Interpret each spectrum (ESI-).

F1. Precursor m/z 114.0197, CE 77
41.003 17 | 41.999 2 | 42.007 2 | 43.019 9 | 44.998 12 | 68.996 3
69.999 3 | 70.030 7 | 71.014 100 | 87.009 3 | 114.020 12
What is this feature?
Mass differences fit HNCO to 71.014. By mass alone: 71.014 C3H3O2-, 70.030 C3H4NO-, 43.019 C2H3O-, 41.003 C2HO-. No confident formula. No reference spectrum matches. The spectrum may be mixed. tR 4.6 min.

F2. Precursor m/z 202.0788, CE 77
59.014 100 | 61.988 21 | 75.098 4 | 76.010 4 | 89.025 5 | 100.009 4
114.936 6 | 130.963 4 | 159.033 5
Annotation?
No confident formula. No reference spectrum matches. tR 4.6 min.

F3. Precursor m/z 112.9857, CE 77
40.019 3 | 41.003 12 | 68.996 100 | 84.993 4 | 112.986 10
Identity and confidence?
Likely Trifluoroacetic acid, O=C(O)C(F)(F)F (C2HF3O2, [M-H]-). Class: Carboxylic acids and derivatives. tR 4.6 min.
Peaks:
- 112.986 C2F3O2- precursor
- 68.996 CF3-
Chance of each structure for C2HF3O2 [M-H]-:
- Trifluoroacetic acid, O=C(O)C(F)(F)F (0.81)
- other (0.19)

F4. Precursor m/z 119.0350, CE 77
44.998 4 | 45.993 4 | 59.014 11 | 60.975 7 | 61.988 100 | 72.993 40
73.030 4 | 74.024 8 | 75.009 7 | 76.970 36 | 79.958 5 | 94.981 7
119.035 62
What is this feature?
Composition C4H7O4-; not identified further. tR 4.6 min.

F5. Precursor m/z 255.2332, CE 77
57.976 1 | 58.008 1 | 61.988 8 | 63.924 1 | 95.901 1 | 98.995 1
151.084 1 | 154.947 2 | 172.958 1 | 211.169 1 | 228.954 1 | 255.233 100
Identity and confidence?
Composition C16H31O2-; not identified further. A better scan would help confirm this. tR 4.6 min.

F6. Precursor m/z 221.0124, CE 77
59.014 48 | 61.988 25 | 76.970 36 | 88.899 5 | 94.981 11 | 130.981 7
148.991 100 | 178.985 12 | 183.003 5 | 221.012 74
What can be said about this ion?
Candidate ion formulas, none certain: C7H9O6S- (69% of fragment height). Under C7H9O6S-: fragments: 148.991 C4H5O4S-, 130.981 C4H3O3S-, 94.981 CH3O3S-, 76.970 CHO2S-, 59.014 C2H3O2-. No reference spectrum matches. tR 4.7 min.

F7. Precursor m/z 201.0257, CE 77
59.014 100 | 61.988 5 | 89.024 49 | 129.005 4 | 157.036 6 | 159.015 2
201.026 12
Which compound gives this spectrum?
Candidate ion formulas, none certain: C5H13O4S2- (62% of fragment height). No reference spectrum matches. tR 4.6 min.

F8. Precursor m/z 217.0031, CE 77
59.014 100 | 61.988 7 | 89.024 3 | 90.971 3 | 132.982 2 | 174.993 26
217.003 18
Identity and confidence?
Mass differences fit C2H2O to 174.993. By mass alone: 59.014 C2H3O2-. Candidate ion formulas, none certain: C4H11O6P2- (53% of fragment height). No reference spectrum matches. tR 4.6 min.

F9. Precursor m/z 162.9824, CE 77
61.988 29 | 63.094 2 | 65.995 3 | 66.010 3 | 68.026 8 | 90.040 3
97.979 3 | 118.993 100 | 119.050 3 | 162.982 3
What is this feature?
Best ion formula, uncertain: C3F5O2-. tR 4.6 min.
Peaks:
- 162.982 C3F5O2- precursor
- 118.993 C2F5-

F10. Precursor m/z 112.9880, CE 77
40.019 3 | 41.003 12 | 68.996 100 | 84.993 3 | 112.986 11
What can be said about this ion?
Ion C4HO4-, likely [M-H]- of C4H2O4; structure open. tR 4.7 min.

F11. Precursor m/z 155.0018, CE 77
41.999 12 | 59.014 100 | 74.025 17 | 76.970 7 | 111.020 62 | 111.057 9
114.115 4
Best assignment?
Best ion formula, uncertain: C3H7O5S-. A better scan would help confirm this. tR 4.6 min.
Peaks:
- 76.970 CHO2S-
- 59.014 C2H3O2-

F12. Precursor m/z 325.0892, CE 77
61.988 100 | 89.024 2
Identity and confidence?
Candidate ion formulas, none certain: C10H17N2O10- (77% of fragment height). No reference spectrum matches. tR 4.6 min.

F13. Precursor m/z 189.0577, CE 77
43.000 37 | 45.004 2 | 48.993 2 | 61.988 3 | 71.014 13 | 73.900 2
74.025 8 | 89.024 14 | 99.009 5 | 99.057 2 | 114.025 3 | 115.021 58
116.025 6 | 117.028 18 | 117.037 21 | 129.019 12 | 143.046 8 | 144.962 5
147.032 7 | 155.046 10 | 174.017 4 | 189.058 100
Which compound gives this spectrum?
Mass differences fit C6H10O4 to 43.000. By mass alone: 99.009 C4H3O3-, 89.024 C3H5O3-, 71.014 C3H3O2-. Often a marker: 89.024 (lactate); isomers are possible. No confident formula. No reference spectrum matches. The spectrum may be mixed. tR 4.6 min.

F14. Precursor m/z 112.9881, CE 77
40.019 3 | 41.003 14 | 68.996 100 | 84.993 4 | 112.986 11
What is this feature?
Ion C4HO4-, likely [M-H]- of C4H2O4; structure open. tR 4.6 min.

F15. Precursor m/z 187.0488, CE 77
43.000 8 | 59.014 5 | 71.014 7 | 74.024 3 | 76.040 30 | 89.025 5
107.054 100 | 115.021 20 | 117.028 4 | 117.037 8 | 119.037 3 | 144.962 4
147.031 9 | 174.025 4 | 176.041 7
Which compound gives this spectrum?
By mass alone: 71.014 C3H3O2-, 59.014 C2H3O2-. No confident formula. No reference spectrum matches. The spectrum may be mixed. tR 4.7 min.

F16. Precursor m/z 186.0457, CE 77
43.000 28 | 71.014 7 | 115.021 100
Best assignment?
No confident formula. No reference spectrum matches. tR 4.6 min.

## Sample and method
Organism or sample type: Mus musculus
Mass spectrometer: Thermo orbitrap exploris 240
This injection: treatment: 13C-labelled BCAA (Leu, Ile, Val) tracer; time: 24 h; genotype: control (empty vector); material: differentiated brown adipocytes; chromatography: HILIC; ACQUITY UPLC BEH Amide (100 × 2.1mm, 1.7um); Cell
Study: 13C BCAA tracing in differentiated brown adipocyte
